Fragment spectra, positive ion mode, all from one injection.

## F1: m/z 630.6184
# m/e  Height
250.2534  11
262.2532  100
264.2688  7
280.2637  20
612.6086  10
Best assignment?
Tentatively the lipid Cer 42:2;O2 (C42H81NO3, [M+H-H2O]+). Eluted at 24.8 min.
Annotated peaks: 612.6086 C42H78NO+ (loss of H2O); 280.2637 C18H34NO+; 264.2688 C18H34N+; 262.2532 C18H32N+; 250.2534 C17H32N+

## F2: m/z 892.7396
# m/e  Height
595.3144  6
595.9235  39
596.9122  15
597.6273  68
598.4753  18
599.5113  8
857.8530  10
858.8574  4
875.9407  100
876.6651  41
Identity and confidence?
Ion formula C57H98NO6+; adduct and structure open. A better scan would help confirm this. Much of the strong signal is not assigned to this ion. Eluted at 26.0 min.

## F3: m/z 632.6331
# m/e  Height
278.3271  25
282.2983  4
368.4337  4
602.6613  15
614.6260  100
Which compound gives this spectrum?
Tentative composition C42H82NO2+. Eluted at 25.2 min.
Annotated peaks: 614.6260 C42H80NO+ (loss of H2O)

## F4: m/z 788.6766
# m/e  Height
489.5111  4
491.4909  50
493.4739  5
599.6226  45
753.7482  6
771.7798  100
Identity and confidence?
Tentative composition C49H90NO6+. A better scan would help confirm this. Much of the strong signal is not assigned to this ion. Eluted at 25.5 min.

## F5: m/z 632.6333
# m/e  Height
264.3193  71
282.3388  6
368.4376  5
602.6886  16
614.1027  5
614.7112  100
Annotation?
Tentative composition C42H82NO2+. A better scan would help confirm this. Much of the strong signal is not assigned to this ion. Eluted at 25.3 min.

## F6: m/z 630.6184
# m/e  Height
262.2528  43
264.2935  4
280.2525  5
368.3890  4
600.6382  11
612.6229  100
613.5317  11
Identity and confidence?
Tentative composition C42H80NO2+. A better scan would help confirm this. Much of the strong signal is not assigned to this ion. Eluted at 24.8 min.

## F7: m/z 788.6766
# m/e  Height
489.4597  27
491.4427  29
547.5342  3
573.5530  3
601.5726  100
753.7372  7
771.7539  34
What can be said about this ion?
Ion formula C49H90NO6+; adduct and structure open. A better scan would help confirm this. Eluted at 25.8 min.

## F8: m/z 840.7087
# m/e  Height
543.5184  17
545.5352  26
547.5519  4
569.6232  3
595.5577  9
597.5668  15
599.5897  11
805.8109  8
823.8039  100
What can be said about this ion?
Ion formula C53H94NO6+; adduct and structure open. A better scan would help confirm this. Much of the strong signal is not assigned to this ion. Eluted at 25.8 min.

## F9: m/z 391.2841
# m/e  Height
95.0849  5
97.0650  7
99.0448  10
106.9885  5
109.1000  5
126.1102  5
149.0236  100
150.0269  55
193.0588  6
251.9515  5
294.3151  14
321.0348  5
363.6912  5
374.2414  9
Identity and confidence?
[M+H]+ of C24H38O4; a weak lead is Dioctyl Phthalate, CCCCCCCCOC(=O)c1ccccc1C(=O)OCCCCCCCC or something close to it. Class: Benzene and substituted derivatives. Eluted at 24.8 min.
Annotated peaks: 149.0236 C8H5O3+; 99.0448 C5H7O2+; 97.0650 C6H9O+; 95.0849 C7H11+
Ranked candidates for C24H38O4 [M+H]+: Dioctyl Phthalate, CCCCCCCCOC(=O)c1ccccc1C(=O)OCCCCCCCC: 7%; Di-n-2-propylpentylphthalate, CCCC(CCC)COC(=O)c1ccccc1C(=O)OCC(CCC)CCC: 3%; other: 90%

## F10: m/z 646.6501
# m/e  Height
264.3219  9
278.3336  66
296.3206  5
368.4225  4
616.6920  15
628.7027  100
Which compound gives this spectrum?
Ion formula C43H84NO2+; adduct and structure open. A better scan would help confirm this. Much of the strong signal is not assigned to this ion. Eluted at 25.5 min.

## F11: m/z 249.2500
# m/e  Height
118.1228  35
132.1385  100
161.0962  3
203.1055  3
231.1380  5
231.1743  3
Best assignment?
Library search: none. Formula: undetermined. Eluted at 25.7 min.

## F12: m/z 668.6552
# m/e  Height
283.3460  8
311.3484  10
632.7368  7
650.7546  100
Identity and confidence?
Ion formula C42H86NO4+; adduct and structure open. A better scan would help confirm this. Much of the strong signal is not assigned to this ion. Eluted at 24.9 min.

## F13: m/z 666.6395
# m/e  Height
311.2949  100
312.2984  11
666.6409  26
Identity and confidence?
Tentative composition C42H84NO4+. Eluted at 25.1 min.
Annotated peaks: 666.6409 C42H84NO4+ precursor; 311.2949 C20H39O2+
Ranked candidates for C42H84NO4 [M]+: dimethylbis[2-(octadecanoyloxy)ethyl]azanium, CCCCCCCCCCCCCCCCCC(=O)OCC[N+](C)(C)CCOC(=O)CCCCCCCCCCCCCCCCC: 30%; other: 70%

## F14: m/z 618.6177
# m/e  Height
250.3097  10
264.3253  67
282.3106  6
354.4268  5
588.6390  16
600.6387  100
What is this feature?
Tentative composition C41H80NO2+. A better scan would help confirm this. Much of the strong signal is not assigned to this ion. Eluted at 24.9 min.

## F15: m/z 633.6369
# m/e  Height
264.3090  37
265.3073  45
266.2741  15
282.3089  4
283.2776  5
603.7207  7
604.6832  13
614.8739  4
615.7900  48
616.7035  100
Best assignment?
Tentative composition C42H82NO2+. The selected precursor is its M+1 isotope peak. Eluted at 25.3 min.

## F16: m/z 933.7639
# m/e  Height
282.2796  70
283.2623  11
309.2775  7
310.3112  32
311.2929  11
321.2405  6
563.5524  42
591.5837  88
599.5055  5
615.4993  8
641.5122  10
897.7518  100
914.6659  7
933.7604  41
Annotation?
Tentative composition C59H101N2O6+. This ion alone may not settle the call. Eluted at 26.0 min.
Annotated peaks: 933.7604 C59H101N2O6+ precursor; 641.5122 C41H69O5+; 615.4993 C39H67O5+; 599.5055 C39H67O4+; 591.5837 C38H75N2O2+; 563.5524 C36H71N2O2+; 310.3112 C20H40NO+; 283.2623 C18H35O2+; 282.2796 C18H36NO+

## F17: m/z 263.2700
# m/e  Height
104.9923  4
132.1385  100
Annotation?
Tentative composition C14H35N2O2+. Eluted at 25.6 min.
Annotated peaks: 132.1385 C7H18NO+

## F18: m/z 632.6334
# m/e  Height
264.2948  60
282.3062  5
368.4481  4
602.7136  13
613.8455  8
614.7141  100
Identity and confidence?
Ion formula C42H82NO2+; adduct and structure open. A better scan would help confirm this. Much of the strong signal is not assigned to this ion. Eluted at 25.5 min.

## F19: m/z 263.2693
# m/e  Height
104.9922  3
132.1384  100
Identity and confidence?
Tentative composition C14H35N2O2+. Eluted at 25.4 min.
Annotated peaks: 132.1384 C7H18NO+

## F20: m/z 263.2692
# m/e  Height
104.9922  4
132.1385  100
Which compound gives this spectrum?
Tentative composition C14H35N2O2+. Eluted at 25.2 min.
Annotated peaks: 132.1385 C7H18NO+

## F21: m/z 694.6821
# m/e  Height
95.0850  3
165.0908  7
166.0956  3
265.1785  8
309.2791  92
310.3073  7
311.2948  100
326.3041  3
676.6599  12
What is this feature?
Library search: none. Candidate ion formulas, none certain: C43H88N3O3+ (score 0.38, explains 66%). Eluted at 25.0 min.

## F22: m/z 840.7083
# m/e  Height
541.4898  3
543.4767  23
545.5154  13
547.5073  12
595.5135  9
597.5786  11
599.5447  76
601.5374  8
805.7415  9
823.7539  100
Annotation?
Ion formula C53H94NO6+; adduct and structure open. A better scan would help confirm this. Eluted at 26.0 min.

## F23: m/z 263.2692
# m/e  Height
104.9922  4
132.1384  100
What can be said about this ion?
Tentative composition C14H35N2O2+. Eluted at 25.1 min.
Annotated peaks: 132.1384 C7H18NO+

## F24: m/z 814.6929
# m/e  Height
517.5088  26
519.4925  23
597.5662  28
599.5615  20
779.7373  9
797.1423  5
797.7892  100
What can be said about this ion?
Tentative composition C51H92NO6+. Much of the strong signal is not assigned to this ion. Eluted at 25.7 min.

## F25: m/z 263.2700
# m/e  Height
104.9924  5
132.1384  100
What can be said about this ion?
Tentative composition C14H35N2O2+. Eluted at 24.9 min.
Annotated peaks: 132.1384 C7H18NO+

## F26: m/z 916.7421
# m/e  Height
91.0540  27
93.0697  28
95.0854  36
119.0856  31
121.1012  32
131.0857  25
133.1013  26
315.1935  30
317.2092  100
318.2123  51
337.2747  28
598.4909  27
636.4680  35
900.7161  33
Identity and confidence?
Tentative composition C59H98NO6+. Eluted at 25.9 min.
Annotated peaks: 337.2747 C21H37O3+; 133.1013 C10H13+; 131.0857 C10H11+; 121.1012 C9H13+; 119.0856 C9H11+; 95.0854 C7H11+; 93.0697 C7H9+; 91.0540 C7H7+

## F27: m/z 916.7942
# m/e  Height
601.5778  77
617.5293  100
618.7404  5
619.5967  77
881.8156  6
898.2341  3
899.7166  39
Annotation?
Ion formula C57H106NO7+; adduct and structure open. A better scan would help confirm this. Eluted at 25.6 min.

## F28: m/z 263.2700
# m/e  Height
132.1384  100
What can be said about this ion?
Tentative composition C14H35N2O2+. Eluted at 25.9 min.
Annotated peaks: 132.1384 C7H18NO+

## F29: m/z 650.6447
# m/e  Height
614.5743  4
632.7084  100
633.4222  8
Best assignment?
Ion formula C42H84NO3+; adduct and structure open. A better scan would help confirm this. Much of the strong signal is not assigned to this ion. Eluted at 25.4 min.

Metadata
Sample origin: Homo sapiens
Acquired on: LTQ Velos ETD
Run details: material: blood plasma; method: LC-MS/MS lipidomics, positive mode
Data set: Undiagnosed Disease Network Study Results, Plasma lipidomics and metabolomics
